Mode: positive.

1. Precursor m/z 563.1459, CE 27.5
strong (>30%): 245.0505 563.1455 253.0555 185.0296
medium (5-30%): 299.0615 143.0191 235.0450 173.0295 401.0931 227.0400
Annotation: Precursor loses C6H10O5 to 401.0931.

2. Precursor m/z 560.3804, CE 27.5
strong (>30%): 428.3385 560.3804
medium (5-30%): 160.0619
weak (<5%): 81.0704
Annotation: Ranked ion formulas (unconfirmed): C30H50N5O5+ (score 0.13, explains 89%). Precursor loses C5H8O4 to 428.3385. Small ions: 160.0619 C7H6N5+.

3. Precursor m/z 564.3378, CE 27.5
strong (>30%): 85.0291 [C4H5O2+] 81.0706 [C6H9+] 121.1015 [C9H13+] 145.0497 [C6H9O4+] 95.0860 [C7H11+] 93.0705 [C7H9+] 149.1324 [C11H17+] 107.0859 [C8H11+] 109.1015 [C8H13+] 127.0390 [C6H7O3+]
Annotation: Tentatively CC(C)=CCCC(C)=CCCC(C)=CCOC1OC(CO)C(OC2OC(CO)C(O)C(O)C2O)C(O)C1O or a related isomer (C27H46O11, [M+NH4]+).
Chance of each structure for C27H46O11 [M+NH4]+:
CC(C)=CCCC(C)=CCCC(C)=CCOC1OC(CO)C(OC2OC(CO)C(O)C(O)C2O)C(O)C1O 16%
CC(C)=CCCC(C)=CCCC(C)=CCOC1OC(COC2OC(CO)C(O)C(O)C2O)C(O)C(O)C1O (in silico) 4%
not listed 80%

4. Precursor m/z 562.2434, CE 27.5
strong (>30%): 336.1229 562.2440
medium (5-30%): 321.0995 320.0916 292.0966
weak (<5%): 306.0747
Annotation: Ranked ion formulas (unconfirmed): C32H36NO8+ (score 0.60, explains 100%). Top candidate: [M+H]+ of C32H35NO8. Assuming C32H36NO8+: peaks explained: 336.1229 C20H18NO4+, 320.0916 C19H14NO4+, 292.0966 C18H14NO3+.

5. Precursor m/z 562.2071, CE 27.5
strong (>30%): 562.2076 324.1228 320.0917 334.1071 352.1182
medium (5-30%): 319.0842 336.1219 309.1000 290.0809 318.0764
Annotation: Ranked ion formulas (unconfirmed): C31H32NO9+ (score 0.66, explains 96%). Top candidate: [M+H]+ of C31H31NO9. Assuming C31H32NO9+: fragments: 352.1182 C20H18NO5+, 336.1219 C20H18NO4+, 334.1071 C20H16NO4+, 324.1228 C19H18NO4+, 320.0917 C19H14NO4+, 318.0764 C19H12NO4+, 290.0809 C18H12NO3+.

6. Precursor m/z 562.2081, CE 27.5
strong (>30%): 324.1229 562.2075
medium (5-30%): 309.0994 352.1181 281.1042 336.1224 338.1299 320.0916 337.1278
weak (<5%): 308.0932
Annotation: Ranked ion formulas (unconfirmed): C31H32NO9+ (score 0.31, explains 96%).

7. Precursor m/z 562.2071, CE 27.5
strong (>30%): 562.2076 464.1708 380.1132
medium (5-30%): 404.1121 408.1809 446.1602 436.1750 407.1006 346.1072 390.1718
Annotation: Ranked ion formulas (unconfirmed): C31H32NO9+ (score 0.66, explains 95%). Top candidate: [M+H]+ of C31H31NO9. Assuming C31H32NO9+: peaks explained: 464.1708 C26H26NO7+, 446.1602 C26H24NO6+, 436.1750 C25H26NO6+, 408.1809 C24H26NO5+, 404.1121 C23H18NO6+, 390.1718 C24H24NO4+, 380.1132 C21H18NO6+, 346.1072 C21H16NO4+.

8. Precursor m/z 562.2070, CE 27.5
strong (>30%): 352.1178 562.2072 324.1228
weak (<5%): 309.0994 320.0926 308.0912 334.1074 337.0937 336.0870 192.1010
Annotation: Ranked ion formulas (unconfirmed): C31H32NO9+ (score 0.71, explains 95%). Top candidate: [M+H]+ of C31H31NO9. Assuming C31H32NO9+: fragments: 352.1178 C20H18NO5+, 324.1228 C19H18NO4+.

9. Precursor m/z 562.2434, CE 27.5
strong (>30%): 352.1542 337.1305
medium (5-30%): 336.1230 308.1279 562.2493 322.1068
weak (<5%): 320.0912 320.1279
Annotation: Ranked ion formulas (unconfirmed): C32H36NO8+ (score 0.65, explains 100%). Top candidate: [M+H]+ of C32H35NO8. Assuming C32H36NO8+: peaks explained: 352.1542 C21H22NO4+, 336.1230 C20H18NO4+, 322.1068 C19H16NO4+, 308.1279 C19H18NO3+.

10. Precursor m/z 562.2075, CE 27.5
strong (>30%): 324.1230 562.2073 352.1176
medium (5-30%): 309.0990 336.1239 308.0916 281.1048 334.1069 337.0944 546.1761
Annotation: Ranked ion formulas (unconfirmed): C31H32NO9+ (score 0.61, explains 97%). Top candidate: [M+H]+ of C31H31NO9. Assuming C31H32NO9+: main product ions: 546.1761 C30H28NO9+, 352.1176 C20H18NO5+, 336.1239 C20H18NO4+, 334.1069 C20H16NO4+, 324.1230 C19H18NO4+, 308.0916 C18H14NO4+.

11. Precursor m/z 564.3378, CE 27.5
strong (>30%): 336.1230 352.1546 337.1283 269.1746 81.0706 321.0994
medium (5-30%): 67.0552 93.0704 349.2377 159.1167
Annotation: Tentative composition C27H50NO11+.

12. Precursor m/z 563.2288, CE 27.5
strong (>30%): 563.2284 [C33H31N4O5+ (precursor)]
medium (5-30%): 490.1994 [C30H26N4O3+•] 434.2102 463.2510 [C30H31N4O+ (loss of C3O4)] 517.2236 [C32H29N4O3+ (loss of CH2O2)] 503.2087 [C31H27N4O3+ (loss of C2H4O2)]
weak (<5%): 466.2015 [C30H28NO4+ (loss of C3H3N3O)] 491.2427 [C31H31N4O2+ (loss of C2O3)] 419.1857 489.2279 [C31H29N4O2+ (loss of C2H2O3)]
Annotation: Tentative composition C33H31N4O5+.
Chance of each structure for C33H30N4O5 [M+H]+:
C=CC1=C(C)c2cc3[nH]c(c4c5[nH]c(cc6nc(cc1n2)C(C)=C6CC)c(C)c5C(=O)OC4=O)C1CCC(=O)OC31C 10%
CN1CCCc2cc(N3CCCc4cc(C5C(=O)C(c6c(C(=O)O)[nH]n(-c7ccccc7)c6=O)C5=O)ccc43)ccc21 3%
not listed 87%

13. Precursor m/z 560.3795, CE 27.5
strong (>30%): 320.0919 81.0706 [C6H9+] 389.2700 407.2753 81.0342 [C5H5O+] 101.0601 [C5H9O2+] 95.0861 [C7H11+]
medium (5-30%): 93.0702 [C7H9+] 67.0550 [C5H7+] 109.1014 [C8H13+]
Annotation: Tentative composition C29H54NO9+.

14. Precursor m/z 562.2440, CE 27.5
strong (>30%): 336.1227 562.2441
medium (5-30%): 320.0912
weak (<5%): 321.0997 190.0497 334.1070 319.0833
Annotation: Ranked ion formulas (unconfirmed): C32H36NO8+ (score 0.59, explains 100%). Assuming C32H36NO8+: fragments: 336.1227 C20H18NO4+, 320.0912 C19H14NO4+, 190.0497 C10H8NO3+.

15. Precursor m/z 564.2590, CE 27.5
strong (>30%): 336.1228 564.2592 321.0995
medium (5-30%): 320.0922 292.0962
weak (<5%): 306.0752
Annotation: Ranked ion formulas (unconfirmed): C32H38NO8+ (score 0.71, explains 100%). Assuming C32H38NO8+: assigned ions: 336.1228 C20H18NO4+, 320.0922 C19H14NO4+, 292.0962 C18H14NO3+.

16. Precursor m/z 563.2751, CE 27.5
strong (>30%): 336.1228 [C20H18NO4+] 563.2754 [C32H39N2O7+ (precursor)] 321.0993 [C19H15NO4+•]
medium (5-30%): 320.0914 [C19H14NO4+] 292.0965 [C18H14NO3+]
weak (<5%): 306.0751
Annotation: Tentative composition C32H39N2O7+.

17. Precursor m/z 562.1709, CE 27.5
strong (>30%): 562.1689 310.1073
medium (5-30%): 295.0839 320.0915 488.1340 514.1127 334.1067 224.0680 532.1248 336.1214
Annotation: Ranked ion formulas (unconfirmed): C30H28NO10+ (score 0.62, explains 96%). Top candidate: [M+H]+ of C30H27NO10. Assuming C30H28NO10+: main product ions: 532.1248 C28H22NO10+, 514.1127 C28H20NO9+, 488.1340 C27H22NO8+, 334.1067 C20H16NO4+, 320.0915 C19H14NO4+, 310.1073 C18H16NO4+.

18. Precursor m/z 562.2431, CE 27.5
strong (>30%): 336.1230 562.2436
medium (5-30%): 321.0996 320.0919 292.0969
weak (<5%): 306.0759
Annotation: Ranked ion formulas (unconfirmed): C32H36NO8+ (score 0.65, explains 100%). Assuming C32H36NO8+: main product ions: 336.1230 C20H18NO4+, 320.0919 C19H14NO4+, 292.0969 C18H14NO3+.

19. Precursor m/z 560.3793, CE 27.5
strong (>30%): 83.0499 [C5H7O+] 363.2900 [C23H39O3+ (loss of C6H15NO6)]
medium (5-30%): 55.0552 [C4H7+] 95.0861 [C7H11+] 81.0706 [C6H9+] 345.2790
weak (<5%): 123.1169 [C9H15+] 121.1015 [C9H13+] 109.1013 [C8H13+] 67.0551 [C5H7+]
Annotation: Tentative composition C29H54NO9+.

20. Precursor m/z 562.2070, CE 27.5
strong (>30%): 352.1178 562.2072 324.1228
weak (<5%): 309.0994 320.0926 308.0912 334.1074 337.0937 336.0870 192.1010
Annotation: Ranked ion formulas (unconfirmed): C31H32NO9+ (score 0.71, explains 95%). Top candidate: [M+H]+ of C31H31NO9. Assuming C31H32NO9+: assigned ions: 352.1178 C20H18NO5+, 324.1228 C19H18NO4+.

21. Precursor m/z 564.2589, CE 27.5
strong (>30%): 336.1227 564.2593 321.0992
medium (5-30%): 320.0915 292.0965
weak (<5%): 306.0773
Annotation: Ranked ion formulas (unconfirmed): C32H38NO8+ (score 0.72, explains 100%). Assuming C32H38NO8+: fragments: 336.1227 C20H18NO4+, 320.0915 C19H14NO4+, 292.0965 C18H14NO3+.

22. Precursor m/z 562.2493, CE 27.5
strong (>30%): 99.0446 [C5H7O2+] 120.0810 [C8H10N+] 166.0862 [C9H12NO2+]
medium (5-30%): 101.0601 [C5H9O2+] 261.0975 [C11H17O7+] 117.0547 [C5H9O3+] 137.0807 [C5H13O4+] 81.0341 [C5H5O+] 85.0291 [C4H5O2+] 83.0498 [C5H7O+]
Annotation: Tentative composition C25H40NO13+.

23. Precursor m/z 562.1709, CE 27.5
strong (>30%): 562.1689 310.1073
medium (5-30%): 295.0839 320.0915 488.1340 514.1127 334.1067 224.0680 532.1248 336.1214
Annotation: Ranked ion formulas (unconfirmed): C30H28NO10+ (score 0.62, explains 96%). Top candidate: [M+H]+ of C30H27NO10. Assuming C30H28NO10+: fragment formulas: 532.1248 C28H22NO10+, 514.1127 C28H20NO9+, 488.1340 C27H22NO8+, 334.1067 C20H16NO4+, 320.0915 C19H14NO4+, 310.1073 C18H16NO4+.

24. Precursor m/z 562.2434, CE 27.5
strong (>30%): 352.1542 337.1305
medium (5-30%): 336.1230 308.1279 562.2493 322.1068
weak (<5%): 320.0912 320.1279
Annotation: Ranked ion formulas (unconfirmed): C32H36NO8+ (score 0.65, explains 100%). Top candidate: [M+H]+ of C32H35NO8. Assuming C32H36NO8+: assigned ions: 352.1542 C21H22NO4+, 336.1230 C20H18NO4+, 322.1068 C19H16NO4+, 308.1279 C19H18NO3+.

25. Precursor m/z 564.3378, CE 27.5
strong (>30%): 351.2529 [C21H35O4+] 93.0704 [C7H9+] 67.0551 [C5H7+] 133.1012 [C10H13+] 79.0549 [C6H7+] 81.0706 [C6H9+] 119.0857 [C9H11+] 105.0704 [C8H9+] 109.1015 [C8H13+] 147.1168 [C11H15+]
Annotation: Ion C27H50NO11+, likely [M+NH4]+ of C27H46O11; structure open.

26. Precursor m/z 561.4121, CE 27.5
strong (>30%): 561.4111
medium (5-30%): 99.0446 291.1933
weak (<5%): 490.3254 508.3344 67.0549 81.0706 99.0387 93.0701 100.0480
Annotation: Ranked ion formulas (unconfirmed): C32H58NaO6+ (score 0.13, explains 72%). Small ions: 99.0446 C5H7O2+, 93.0701 C7H9+, 81.0706 C6H9+, 67.0549 C5H7+.

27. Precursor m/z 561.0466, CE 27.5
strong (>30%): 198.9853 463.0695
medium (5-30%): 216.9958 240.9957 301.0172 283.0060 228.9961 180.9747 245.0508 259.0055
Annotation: Ranked ion formulas (unconfirmed): C15H23NaO19P+ (score 0.50, explains 100%). Top candidate: [M+Na]+ of C15H23O19P. Assuming C15H23NaO19P+: fragments: 463.0695 C15H20NaO15+, 259.0055 C7H8NaO9+, 245.0508 C6H13O10+, 228.9961 C6H6NaO8+, 216.9958 C5H6NaO8+, 198.9853 C5H4NaO7+. Precursor loses H3PO4 to 463.0695.

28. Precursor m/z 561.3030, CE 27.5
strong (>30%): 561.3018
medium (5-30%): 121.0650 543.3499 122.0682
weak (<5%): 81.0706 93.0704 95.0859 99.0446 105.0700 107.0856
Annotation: Small ions: 121.0650 C8H9O+, 107.0856 C8H11+, 105.0700 C8H9+, 99.0446 C5H7O2+, 95.0859 C7H11+, 93.0704 C7H9+, 81.0706 C6H9+.

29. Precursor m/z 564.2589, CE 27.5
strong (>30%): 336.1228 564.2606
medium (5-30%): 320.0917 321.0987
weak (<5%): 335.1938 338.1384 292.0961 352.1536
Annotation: Ranked ion formulas (unconfirmed): C32H38NO8+ (score 0.76, explains 95%). Assuming C32H38NO8+: peaks explained: 338.1384 C20H20NO4+, 336.1228 C20H18NO4+, 320.0917 C19H14NO4+.

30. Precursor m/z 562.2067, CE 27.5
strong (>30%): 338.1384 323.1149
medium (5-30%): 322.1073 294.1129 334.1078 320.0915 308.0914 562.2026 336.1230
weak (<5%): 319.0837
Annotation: Ranked ion formulas (unconfirmed): C31H32NO9+ (score 0.71, explains 97%). Top candidate: [M+H]+ of C31H31NO9. Assuming C31H32NO9+: fragment formulas: 338.1384 C20H20NO4+, 336.1230 C20H18NO4+, 334.1078 C20H16NO4+, 322.1073 C19H16NO4+, 320.0915 C19H14NO4+, 308.0914 C18H14NO4+, 294.1129 C18H16NO3+.

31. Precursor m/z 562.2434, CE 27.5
strong (>30%): 562.2419 [C32H36NO8+ (precursor)] 376.1177 [C22H18NO5+ (loss of C10H18O3)] 336.1228 [C20H18NO4+]
medium (5-30%): 321.0993 [C19H15NO4+•] 320.0919 [C19H14NO4+] 348.0851 [C17H16O8+•] 532.1974 [C30H30NO8+ (loss of C2H6)] 358.1083 [C22H16NO4+] 362.1026 [C21H16NO5+]
weak (<5%): 348.1230 [C21H18NO4+]
Annotation: Likely C=c1c2c(c(=O)cc3c1=C1C=C(C)N(C4CCCC4)C(C)=C1C3=O)C1(O)C(O2)OC(C)C(OC(=O)C(C)=CC)C1O or a close isomer (C32H35NO8, [M+H]+).
Chance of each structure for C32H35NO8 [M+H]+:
C=c1c2c(c(=O)cc3c1=C1C=C(C)N(C4CCCC4)C(C)=C1C3=O)C1(O)C(O2)OC(C)C(OC(=O)C(C)=CC)C1O 70%
not listed 30%

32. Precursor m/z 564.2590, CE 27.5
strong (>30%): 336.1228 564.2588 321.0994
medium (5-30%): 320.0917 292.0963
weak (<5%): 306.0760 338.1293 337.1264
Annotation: Ranked ion formulas (unconfirmed): C32H38NO8+ (score 0.76, explains 95%). Assuming C32H38NO8+: fragment formulas: 336.1228 C20H18NO4+, 320.0917 C19H14NO4+, 292.0963 C18H14NO3+.

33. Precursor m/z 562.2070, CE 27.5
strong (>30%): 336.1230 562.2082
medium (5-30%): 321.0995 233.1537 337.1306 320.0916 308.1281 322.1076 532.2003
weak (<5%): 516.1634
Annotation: Ranked ion formulas (unconfirmed): C31H32NO9+ (score 0.61, explains 91%). Top candidate: [M+H]+ of C31H31NO9. Assuming C31H32NO9+: fragments: 336.1230 C20H18NO4+, 322.1076 C19H16NO4+, 320.0916 C19H14NO4+, 308.1281 C19H18NO3+, 233.1537 C15H21O2+.

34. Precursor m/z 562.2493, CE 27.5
strong (>30%): 99.0446 [C5H7O2+] 120.0810 [C8H10N+] 166.0862 [C9H12NO2+]
medium (5-30%): 101.0601 [C5H9O2+] 261.0975 [C11H17O7+] 117.0547 [C5H9O3+] 137.0807 [C5H13O4+] 81.0341 [C5H5O+] 85.0291 [C4H5O2+] 83.0498 [C5H7O+]
Annotation: Tentative composition C25H40NO13+.

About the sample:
Organism listed for the study: Coptis chinensis
Acquired on: Q Exactive
Dataset: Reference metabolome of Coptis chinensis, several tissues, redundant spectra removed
